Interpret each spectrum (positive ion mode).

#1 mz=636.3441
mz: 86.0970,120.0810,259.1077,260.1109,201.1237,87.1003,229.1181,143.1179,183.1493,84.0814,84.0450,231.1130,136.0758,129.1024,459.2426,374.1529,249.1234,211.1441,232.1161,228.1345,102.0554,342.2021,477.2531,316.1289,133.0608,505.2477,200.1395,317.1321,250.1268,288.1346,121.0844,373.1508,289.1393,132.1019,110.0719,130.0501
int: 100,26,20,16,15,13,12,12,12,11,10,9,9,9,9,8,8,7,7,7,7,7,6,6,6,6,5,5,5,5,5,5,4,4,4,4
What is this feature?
Ion formula probably C30H47N6O9+. The selected precursor is its M+1 isotope peak. (p = 0.68). Elutes at 325 s.

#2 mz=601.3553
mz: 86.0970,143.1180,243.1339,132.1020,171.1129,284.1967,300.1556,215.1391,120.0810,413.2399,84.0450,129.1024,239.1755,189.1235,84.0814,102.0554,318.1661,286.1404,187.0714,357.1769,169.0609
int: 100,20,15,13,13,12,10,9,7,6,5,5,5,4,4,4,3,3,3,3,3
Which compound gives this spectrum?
C27H49N6O9+; most likely C27H48N6O9 as [M+H]+. No structure assigned. (p = 0.90). Elutes at 327 s.

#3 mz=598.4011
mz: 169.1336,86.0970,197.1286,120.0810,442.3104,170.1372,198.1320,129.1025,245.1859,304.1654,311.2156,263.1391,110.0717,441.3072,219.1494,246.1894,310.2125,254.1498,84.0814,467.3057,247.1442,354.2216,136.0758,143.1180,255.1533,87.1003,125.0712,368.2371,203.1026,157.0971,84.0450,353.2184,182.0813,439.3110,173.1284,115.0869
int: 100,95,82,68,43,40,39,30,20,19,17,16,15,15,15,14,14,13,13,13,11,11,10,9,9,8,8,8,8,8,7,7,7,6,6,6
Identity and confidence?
C29H53N6O7+; most likely C29H52N6O7 as [M+H]+. No structure assigned. The selected precursor is its M+1 isotope peak. (p = 0.83). Elutes at 328 s.

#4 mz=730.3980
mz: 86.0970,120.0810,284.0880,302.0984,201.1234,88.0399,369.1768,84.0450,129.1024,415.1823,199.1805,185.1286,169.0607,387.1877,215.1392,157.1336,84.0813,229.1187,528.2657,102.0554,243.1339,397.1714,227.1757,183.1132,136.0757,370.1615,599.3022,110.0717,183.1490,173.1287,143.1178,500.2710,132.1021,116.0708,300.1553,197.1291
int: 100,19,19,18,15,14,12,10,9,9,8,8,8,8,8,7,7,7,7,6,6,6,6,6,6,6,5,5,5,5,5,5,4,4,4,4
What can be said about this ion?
By mass alone: 169.0607 C7H9N2O3+, 157.1336 C8H17N2O+, 88.0399 C3H6NO2+, 86.0970 C5H12N+, 84.0450 C4H6NO+. Elutes at 328 s.

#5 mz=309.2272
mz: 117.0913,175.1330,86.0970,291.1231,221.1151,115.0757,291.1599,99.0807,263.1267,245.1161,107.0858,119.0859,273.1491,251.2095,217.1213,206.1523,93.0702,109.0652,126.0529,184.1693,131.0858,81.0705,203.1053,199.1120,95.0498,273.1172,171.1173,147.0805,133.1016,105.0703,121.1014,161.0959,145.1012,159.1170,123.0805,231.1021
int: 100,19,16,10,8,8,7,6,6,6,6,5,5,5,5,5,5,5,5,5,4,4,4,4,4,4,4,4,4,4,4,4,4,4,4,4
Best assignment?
By mass alone: 117.0913 C6H13O2+, 107.0858 C8H11+, 99.0807 C6H11O+, 93.0702 C7H9+, 86.0970 C5H12N+. Elutes at 329 s.

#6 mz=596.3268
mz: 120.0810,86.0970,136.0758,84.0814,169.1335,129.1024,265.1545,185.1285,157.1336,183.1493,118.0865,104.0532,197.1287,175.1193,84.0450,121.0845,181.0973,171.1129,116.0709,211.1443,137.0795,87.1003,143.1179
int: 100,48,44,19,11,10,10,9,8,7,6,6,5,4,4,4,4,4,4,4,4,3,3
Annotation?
By mass alone: 169.1335 C9H17N2O+, 157.1336 C8H17N2O+, 136.0758 C8H10NO+, 86.0970 C5H12N+, 84.0814 C5H10N+. Elutes at 329 s.

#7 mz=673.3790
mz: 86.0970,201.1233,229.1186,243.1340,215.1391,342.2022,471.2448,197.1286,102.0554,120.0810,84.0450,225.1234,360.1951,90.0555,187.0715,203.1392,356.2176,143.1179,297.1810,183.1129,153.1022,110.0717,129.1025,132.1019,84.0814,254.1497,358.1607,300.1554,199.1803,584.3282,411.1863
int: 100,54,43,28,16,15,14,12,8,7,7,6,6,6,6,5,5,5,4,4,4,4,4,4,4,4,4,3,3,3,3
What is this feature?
By mass alone: 102.0554 C4H8NO2+, 90.0555 C3H8NO2+, 86.0970 C5H12N+, 84.0450 C4H6NO+. Elutes at 329 s.

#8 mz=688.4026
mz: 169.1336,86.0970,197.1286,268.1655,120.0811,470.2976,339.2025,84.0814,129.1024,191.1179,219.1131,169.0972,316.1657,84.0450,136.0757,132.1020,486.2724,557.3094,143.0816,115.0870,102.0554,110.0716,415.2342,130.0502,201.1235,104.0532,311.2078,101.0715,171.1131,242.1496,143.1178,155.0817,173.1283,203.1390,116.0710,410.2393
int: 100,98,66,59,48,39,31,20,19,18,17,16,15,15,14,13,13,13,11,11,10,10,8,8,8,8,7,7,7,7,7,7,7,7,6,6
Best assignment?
C34H54N7O8+; most likely C34H53N7O8 as [M+H]+. No structure assigned. Class: Polypeptides. (p = 0.89). Elutes at 330 s.

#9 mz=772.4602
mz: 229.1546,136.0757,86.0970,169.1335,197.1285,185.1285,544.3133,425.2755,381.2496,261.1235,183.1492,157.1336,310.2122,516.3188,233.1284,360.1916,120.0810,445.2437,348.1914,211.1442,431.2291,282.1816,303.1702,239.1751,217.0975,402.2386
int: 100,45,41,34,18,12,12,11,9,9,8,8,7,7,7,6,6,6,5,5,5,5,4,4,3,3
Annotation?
Ion formula probably C39H62N7O9+. (p = 0.69). Elutes at 330 s.

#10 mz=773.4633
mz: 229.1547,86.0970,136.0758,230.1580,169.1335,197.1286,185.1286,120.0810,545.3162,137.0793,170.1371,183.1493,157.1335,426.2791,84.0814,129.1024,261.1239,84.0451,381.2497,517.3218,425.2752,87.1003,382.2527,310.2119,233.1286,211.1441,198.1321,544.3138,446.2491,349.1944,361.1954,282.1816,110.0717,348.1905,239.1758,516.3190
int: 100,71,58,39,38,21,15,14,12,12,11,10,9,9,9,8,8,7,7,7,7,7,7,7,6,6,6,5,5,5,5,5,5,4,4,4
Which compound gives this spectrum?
By mass alone: 169.1335 C9H17N2O+, 157.1335 C8H17N2O+, 136.0758 C8H10NO+, 86.0970 C5H12N+, 84.0814 C5H10N+. Elutes at 331 s.

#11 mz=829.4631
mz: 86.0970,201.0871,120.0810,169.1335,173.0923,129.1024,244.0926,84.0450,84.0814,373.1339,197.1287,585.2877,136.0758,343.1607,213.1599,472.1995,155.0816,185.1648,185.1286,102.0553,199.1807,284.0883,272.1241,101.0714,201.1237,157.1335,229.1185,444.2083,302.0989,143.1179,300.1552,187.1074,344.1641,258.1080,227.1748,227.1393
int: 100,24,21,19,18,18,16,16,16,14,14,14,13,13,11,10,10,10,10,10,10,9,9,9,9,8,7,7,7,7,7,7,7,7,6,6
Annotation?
C37H65N8O13+; most likely C37H64N8O13 as [M+H]+. No structure assigned. (p = 0.79). Elutes at 332 s.

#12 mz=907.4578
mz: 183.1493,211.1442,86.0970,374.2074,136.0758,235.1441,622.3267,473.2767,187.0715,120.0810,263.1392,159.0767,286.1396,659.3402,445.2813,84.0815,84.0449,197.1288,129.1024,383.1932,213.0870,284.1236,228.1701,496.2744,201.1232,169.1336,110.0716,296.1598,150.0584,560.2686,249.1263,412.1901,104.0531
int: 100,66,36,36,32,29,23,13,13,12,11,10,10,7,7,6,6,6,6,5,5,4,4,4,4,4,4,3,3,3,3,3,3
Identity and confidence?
By mass alone: 159.0767 C6H11N2O3+, 136.0758 C8H10NO+, 86.0970 C5H12N+, 84.0449 C4H6NO+. Elutes at 334 s.

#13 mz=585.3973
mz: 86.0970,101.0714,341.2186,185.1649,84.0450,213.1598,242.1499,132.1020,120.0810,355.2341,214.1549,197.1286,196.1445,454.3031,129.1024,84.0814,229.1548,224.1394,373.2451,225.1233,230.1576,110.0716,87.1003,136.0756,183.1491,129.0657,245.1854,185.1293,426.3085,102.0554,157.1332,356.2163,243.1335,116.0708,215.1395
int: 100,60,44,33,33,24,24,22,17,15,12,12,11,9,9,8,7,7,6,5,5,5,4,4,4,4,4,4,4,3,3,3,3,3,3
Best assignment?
Tentatively CC(C)CC(N)C(=O)NC(C(=O)NC(CCC(N)=O)C(=O)NC(CC(C)C)C(=O)NC(CC(C)C)C(=O)O)C(C)C or a related isomer (C28H52N6O7, [M+H]+). (p = 0.51). Elutes at 334 s.

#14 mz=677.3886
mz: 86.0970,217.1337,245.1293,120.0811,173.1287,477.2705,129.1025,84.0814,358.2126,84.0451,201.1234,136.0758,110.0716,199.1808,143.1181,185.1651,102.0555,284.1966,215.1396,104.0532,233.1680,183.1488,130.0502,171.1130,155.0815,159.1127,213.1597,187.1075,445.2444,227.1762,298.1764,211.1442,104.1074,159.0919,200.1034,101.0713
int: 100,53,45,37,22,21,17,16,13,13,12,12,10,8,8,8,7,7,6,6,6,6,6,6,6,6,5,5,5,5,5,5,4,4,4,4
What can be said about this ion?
By mass alone: 173.1287 C8H17N2O2+, 136.0758 C8H10NO+, 110.0716 C5H8N3+, 86.0970 C5H12N+, 84.0814 C5H10N+. Elutes at 335 s.

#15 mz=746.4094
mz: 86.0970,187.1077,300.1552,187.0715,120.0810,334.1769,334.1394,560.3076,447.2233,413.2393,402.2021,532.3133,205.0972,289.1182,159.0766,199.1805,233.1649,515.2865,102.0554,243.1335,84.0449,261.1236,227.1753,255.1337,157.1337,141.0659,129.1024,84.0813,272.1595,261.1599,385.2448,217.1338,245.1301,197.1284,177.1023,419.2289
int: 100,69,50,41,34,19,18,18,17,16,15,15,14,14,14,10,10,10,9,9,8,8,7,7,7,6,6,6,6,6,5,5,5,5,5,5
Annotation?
By mass alone: 159.0766 C6H11N2O3+, 157.1337 C8H17N2O+, 102.0554 C4H8NO2+, 86.0970 C5H12N+, 84.0449 C4H6NO+. Elutes at 335 s.

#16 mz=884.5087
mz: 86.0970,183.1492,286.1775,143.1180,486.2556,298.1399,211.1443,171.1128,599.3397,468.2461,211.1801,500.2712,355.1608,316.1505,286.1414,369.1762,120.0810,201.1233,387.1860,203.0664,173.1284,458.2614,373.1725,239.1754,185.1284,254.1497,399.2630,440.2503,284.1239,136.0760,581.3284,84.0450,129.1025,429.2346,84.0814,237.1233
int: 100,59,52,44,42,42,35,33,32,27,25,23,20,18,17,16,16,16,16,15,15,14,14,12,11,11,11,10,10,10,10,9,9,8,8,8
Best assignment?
By mass alone: 173.1284 C8H17N2O2+, 171.1128 C8H15N2O2+, 143.1180 C7H15N2O+, 136.0760 C8H10NO+, 86.0970 C5H12N+. Elutes at 335 s.

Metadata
Species named by the depositors: Lingulodinium
Acquired on: Q Exactive
Material: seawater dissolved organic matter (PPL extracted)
Setting: coastal pier, red tide bloom
Method: positive mode
Data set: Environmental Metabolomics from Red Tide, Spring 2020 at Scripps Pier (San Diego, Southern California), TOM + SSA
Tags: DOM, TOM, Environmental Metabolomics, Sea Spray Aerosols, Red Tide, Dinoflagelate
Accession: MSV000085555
